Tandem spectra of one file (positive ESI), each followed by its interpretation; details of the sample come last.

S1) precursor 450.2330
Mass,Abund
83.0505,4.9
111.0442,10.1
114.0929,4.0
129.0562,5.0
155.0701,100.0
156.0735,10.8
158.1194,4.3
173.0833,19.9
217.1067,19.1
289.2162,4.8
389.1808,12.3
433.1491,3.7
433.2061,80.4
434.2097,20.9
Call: [M+NH4]+ of C20H32O10, probably 1,4,7,14,17,20-hexaoxacyclohexacosane-8,13,21,26-tetrone, O=C1CCCCC(=O)OCCOCCOC(=O)CCCCC(=O)OCCOCCO1. Likely class: Carboxylic acids and derivatives. Estimated probability 0.74. It comes off at 0.6 min.
Peak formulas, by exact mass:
  m/z 433.2061 C20H33O10+ loss of NH3
  m/z 389.1808 C18H29O9+ loss of C2H7NO
  m/z 289.2162 C19H29O2+
  m/z 217.1067 C10H17O5+
  m/z 158.1194 C8H16NO2+
  m/z 129.0562 C6H9O3+
  m/z 111.0442 C6H7O2+
  m/z 83.0505 C5H7O+
Possible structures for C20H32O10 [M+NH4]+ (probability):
  74% 1,4,7,14,17,20-hexaoxacyclohexacosane-8,13,21,26-tetrone, O=C1CCCCC(=O)OCCOCCOC(=O)CCCCC(=O)OCCOCCO1
  26% not listed

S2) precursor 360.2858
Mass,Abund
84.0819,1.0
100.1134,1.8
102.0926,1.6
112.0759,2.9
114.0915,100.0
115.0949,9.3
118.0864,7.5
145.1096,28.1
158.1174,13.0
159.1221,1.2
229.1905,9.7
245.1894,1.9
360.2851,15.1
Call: Tentative composition C18H38N3O4+. Estimated probability 0.53. It comes off at 0.6 min.
Peak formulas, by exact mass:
  m/z 360.2851 C18H38N3O4+ precursor
  m/z 229.1905 C12H25N2O2+
  m/z 158.1174 C8H16NO2+
  m/z 118.0864 C5H12NO2+
  m/z 114.0915 C6H12NO+

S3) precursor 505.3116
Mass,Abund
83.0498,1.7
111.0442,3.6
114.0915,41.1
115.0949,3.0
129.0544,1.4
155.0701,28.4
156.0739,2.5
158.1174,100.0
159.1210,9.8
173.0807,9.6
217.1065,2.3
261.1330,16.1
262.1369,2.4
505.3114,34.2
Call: Tentative composition C24H45N2O9+. Estimated probability 0.50. It comes off at 0.6 min.
Peak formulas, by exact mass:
  m/z 505.3114 C24H45N2O9+ precursor
  m/z 261.1330 C12H21O6+
  m/z 173.0807 C8H13O4+
  m/z 158.1174 C8H16NO2+
  m/z 114.0915 C6H12NO+

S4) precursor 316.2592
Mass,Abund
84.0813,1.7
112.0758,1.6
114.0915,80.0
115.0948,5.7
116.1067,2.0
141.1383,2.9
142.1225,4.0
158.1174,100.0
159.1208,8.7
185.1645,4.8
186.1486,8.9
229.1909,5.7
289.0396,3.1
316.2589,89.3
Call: Candidate ion formulas, none certain: C16H34N3O3+ (82% of fragment height). If right, neutral C16H33N3O3, [M+H]+. Under C16H34N3O3+: fragment formulas: 229.1909 C12H25N2O2+, 186.1486 C10H20NO2+, 185.1645 C10H21N2O+, 158.1174 C8H16NO2+, 114.0915 C6H12NO+. It comes off at 0.6 min.

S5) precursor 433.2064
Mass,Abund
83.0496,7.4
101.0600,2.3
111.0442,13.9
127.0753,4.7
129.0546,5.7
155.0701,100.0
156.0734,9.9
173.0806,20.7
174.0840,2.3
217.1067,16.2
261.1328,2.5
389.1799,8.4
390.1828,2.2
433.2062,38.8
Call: Tentatively 1,4,7,14,17,20-hexaoxacyclohexacosane-8,13,21,26-tetrone, O=C1CCCCC(=O)OCCOCCOC(=O)CCCCC(=O)OCCOCCO1 (C20H32O10, [M+H]+). Likely class: Carboxylic acids and derivatives. Estimated probability 0.67. It comes off at 0.6 min.
Peak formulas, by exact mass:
  m/z 433.2062 C20H33O10+ precursor
  m/z 389.1799 C18H29O9+ loss of C2H4O
  m/z 217.1067 C10H17O5+
  m/z 173.0806 C8H13O4+
  m/z 129.0546 C6H9O3+
  m/z 127.0753 C7H11O2+
  m/z 111.0442 C6H7O2+
  m/z 83.0496 C5H7O+
Possible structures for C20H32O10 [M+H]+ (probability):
  67% 1,4,7,14,17,20-hexaoxacyclohexacosane-8,13,21,26-tetrone, O=C1CCCCC(=O)OCCOCCOC(=O)CCCCC(=O)OCCOCCO1
  33% not listed

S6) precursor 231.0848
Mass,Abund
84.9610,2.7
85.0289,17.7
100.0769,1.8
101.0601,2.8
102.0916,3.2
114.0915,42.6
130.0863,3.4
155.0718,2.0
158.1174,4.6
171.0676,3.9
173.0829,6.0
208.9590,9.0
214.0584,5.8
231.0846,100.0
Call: C9H12N4NaO2+; most likely C9H12N4O2 as [M+Na]+. No structure assigned. A better scan would help confirm this. Estimated probability 0.80. It comes off at 0.7 min.
Peak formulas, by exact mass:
  m/z 231.0846 C9H12N4NaO2+ precursor
  m/z 214.0584 C9H9N3NaO2+ loss of NH3
  m/z 173.0829 C9H9N4+ loss of H3NaO2
  m/z 171.0676 C9H7N4+ loss of H5NaO2
  m/z 114.0915 C6H12NO+
  m/z 101.0601 C5H9O2+
  m/z 100.0769 C5H10NO+
  m/z 85.0289 C4H5O2+

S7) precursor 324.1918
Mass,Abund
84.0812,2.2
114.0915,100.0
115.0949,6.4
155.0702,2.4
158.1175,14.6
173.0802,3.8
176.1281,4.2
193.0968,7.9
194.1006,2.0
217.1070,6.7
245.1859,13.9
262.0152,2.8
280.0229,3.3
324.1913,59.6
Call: C16H26N3O4+; most likely C16H25N3O4 as [M+H]+. No structure assigned. Estimated probability 0.88. It comes off at 0.7 min.
Peak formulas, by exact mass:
  m/z 324.1913 C16H26N3O4+ precursor
  m/z 193.0968 C10H13N2O2+
  m/z 176.1281 C8H18NO3+
  m/z 158.1175 C8H16NO2+
  m/z 114.0915 C6H12NO+

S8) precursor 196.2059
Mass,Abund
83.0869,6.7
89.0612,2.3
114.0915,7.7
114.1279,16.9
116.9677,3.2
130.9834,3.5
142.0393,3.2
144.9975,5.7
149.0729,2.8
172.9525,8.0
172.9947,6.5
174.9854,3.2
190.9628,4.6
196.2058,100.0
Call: [M+H]+ of C13H25N; probably N,N-Dicyclohexylmethylamine, CN(C1CCCCC1)C1CCCCC1 or a near isomer. It comes off at 0.7 min.

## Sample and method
Species: Homo sapiens
Instrument: Q Exactive
Preparation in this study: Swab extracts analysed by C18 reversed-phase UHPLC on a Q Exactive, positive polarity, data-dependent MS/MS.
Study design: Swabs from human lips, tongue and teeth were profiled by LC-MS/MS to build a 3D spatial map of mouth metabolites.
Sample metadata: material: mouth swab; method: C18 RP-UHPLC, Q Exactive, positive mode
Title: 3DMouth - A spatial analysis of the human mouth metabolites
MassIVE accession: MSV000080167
